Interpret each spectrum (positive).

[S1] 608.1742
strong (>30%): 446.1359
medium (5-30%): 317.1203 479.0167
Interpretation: Formula candidates: C29H31NNaO12+ (80% of fragment height). Retention 1585 s. CE 35.

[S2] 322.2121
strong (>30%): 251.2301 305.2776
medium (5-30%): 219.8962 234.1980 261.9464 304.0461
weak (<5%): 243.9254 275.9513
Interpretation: Best ion formula, uncertain: C17H28N3O3+. This scan alone may not settle the call. Much of the strong signal is not assigned to this ion. Retention 1610 s. CE 35.

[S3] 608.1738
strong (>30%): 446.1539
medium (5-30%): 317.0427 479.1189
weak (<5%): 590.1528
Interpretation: Formula candidates: C29H31NNaO12+ (85% of fragment height). Retention 1614 s. CE 35.

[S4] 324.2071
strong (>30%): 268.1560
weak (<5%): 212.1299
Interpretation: Best ion formula, uncertain: C20H26N3O+. This scan alone may not settle the call. Retention 1644 s. CE 35.
Peaks:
- m/z 268.1560 C17H20N2O+•

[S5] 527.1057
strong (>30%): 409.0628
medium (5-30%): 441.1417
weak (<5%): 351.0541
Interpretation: Formula candidates: C23H24KN2O10+ (59% of fragment height). Retention 1662 s. CE 35.

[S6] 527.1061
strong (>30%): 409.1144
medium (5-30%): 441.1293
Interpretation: Formula candidates: C23H24KN2O10+ (71% of fragment height). Retention 1664 s. CE 35.

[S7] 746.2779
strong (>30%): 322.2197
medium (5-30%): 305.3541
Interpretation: Not annotated. Retention 1684 s. CE 35.

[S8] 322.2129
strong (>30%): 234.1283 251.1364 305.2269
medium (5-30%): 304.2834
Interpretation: Best ion formula, uncertain: C17H28N3O3+. This scan alone may not settle the call. Much of the strong signal is not assigned to this ion. Retention 1697 s. CE 35.

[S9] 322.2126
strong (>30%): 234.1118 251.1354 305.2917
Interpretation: Best ion formula, uncertain: C17H28N3O3+. This scan alone may not settle the call. Much of the strong signal is not assigned to this ion. Retention 1699 s. CE 35.

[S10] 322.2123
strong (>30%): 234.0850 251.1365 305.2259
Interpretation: Best ion formula, uncertain: C17H28N3O3+. This scan alone may not settle the call. Much of the strong signal is not assigned to this ion. Retention 1701 s. CE 35.

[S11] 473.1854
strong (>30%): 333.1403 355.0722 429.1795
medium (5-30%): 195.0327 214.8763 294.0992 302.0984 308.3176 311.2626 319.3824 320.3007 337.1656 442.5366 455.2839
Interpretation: Formula candidates: C26H28F3N2OS+ (54% of fragment height). Retention 1706 s. CE 35.

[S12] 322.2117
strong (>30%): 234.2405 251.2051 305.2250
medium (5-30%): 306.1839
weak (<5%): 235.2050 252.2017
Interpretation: Best ion formula, uncertain: C17H28N3O3+. This scan alone may not settle the call. Much of the strong signal is not assigned to this ion. Retention 1708 s. CE 35.

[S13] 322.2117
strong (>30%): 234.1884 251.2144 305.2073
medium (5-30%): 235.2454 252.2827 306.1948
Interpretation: Best ion formula, uncertain: C17H28N3O3+. This scan alone may not settle the call. Retention 1710 s. CE 35.

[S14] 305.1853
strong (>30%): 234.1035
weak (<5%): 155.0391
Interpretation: Best ion formula, uncertain: C17H25N2O3+. Another ion of the same compound would help confirm this. Much of the strong signal is not assigned to this ion. Retention 1711 s. CE 35.

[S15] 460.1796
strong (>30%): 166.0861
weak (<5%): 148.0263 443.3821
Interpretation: Unassigned. Retention 1715 s. CE 35.

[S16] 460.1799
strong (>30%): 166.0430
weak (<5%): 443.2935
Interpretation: Unassigned. Retention 1716 s. CE 35.

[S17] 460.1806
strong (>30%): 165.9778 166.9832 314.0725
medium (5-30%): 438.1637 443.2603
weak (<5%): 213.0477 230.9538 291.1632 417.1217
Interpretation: No confident match or formula. Retention 1728 s. CE 35.

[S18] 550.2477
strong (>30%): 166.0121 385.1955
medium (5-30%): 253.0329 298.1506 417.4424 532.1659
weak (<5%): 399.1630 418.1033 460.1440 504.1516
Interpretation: No confident match or formula. Retention 1738 s. CE 35.

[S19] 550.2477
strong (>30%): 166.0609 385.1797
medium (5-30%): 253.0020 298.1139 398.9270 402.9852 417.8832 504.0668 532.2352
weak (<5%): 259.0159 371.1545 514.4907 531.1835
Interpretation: Unknown. Retention 1740 s. CE 35.

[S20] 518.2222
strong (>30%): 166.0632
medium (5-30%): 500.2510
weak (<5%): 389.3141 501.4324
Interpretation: Formula candidates: C23H36NO12+ (33% of fragment height). Retention 1745 s. CE 35.

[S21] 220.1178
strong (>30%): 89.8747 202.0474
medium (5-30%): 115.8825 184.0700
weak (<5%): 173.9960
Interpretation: Best ion formula, uncertain: C9H18NO5+. Much of the strong signal is not assigned to this ion. Retention 1774 s. CE 35.

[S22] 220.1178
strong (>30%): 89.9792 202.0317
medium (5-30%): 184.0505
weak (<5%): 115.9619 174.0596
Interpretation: Best ion formula, uncertain: C9H18NO5+. This scan alone may not settle the call. Much of the strong signal is not assigned to this ion. Retention 1776 s. CE 35.

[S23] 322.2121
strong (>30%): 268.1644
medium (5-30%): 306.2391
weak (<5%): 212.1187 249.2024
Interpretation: Formula candidates: C17H28N3O3+ (51% of fragment height). Retention 1787 s. CE 35.

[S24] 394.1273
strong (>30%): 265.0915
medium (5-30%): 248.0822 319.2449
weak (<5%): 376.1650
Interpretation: Formula candidates: C14H24N3O8S+ (56% of fragment height). Retention 1793 s. CE 35.

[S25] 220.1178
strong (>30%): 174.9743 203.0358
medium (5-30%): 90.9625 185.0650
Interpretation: Best ion formula, uncertain: C9H18NO5+. Much of the strong signal is not assigned to this ion. Retention 1796 s. CE 35.

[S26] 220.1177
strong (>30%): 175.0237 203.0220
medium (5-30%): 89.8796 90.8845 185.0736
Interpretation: Best ion formula, uncertain: C9H18NO5+. Much of the strong signal is not assigned to this ion. Retention 1798 s. CE 35.

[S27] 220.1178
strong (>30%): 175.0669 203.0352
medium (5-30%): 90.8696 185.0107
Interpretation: Best ion formula, uncertain: C9H18NO5+. Much of the strong signal is not assigned to this ion. Retention 1801 s. CE 35.

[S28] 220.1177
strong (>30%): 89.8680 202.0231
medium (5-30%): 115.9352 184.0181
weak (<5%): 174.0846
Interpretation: Best ion formula, uncertain: C9H18NO5+. Much of the strong signal is not assigned to this ion. Retention 1803 s. CE 35.

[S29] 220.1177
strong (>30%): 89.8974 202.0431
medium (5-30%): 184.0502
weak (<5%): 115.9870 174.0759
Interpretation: Best ion formula, uncertain: C9H18NO5+. Much of the strong signal is not assigned to this ion. Retention 1805 s. CE 35.

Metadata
Listed for the study as a whole: Petroselinum crispum, blank sample
MS platform: LTQ-FT (Thermo Fisher Scientific)
Sample metadata: cultivar: Paramount; treatment: cultivation shelf grown; organism: Petroselinum crispum
Title: LC-MS analysis of parsley
